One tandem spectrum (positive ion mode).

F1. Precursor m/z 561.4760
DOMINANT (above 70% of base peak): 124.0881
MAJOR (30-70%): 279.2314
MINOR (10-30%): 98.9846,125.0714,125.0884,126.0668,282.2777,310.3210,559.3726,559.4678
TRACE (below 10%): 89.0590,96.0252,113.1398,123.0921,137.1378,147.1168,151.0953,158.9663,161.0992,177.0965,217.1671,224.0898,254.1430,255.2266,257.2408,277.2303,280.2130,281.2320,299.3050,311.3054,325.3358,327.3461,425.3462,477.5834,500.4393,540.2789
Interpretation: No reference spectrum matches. Formula: undetermined. Small ions: 147.1168 C11H15+, 123.0921 C7H11N2+, 89.0590 C4H9O2+. Retention 539 s.

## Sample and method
Organism or sample type: Homo sapiens
Mass spectrometer: maXis
Study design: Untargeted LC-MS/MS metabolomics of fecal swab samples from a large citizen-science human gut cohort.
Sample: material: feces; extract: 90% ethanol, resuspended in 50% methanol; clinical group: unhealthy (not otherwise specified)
Study: AmericanGut3K dataset
Repository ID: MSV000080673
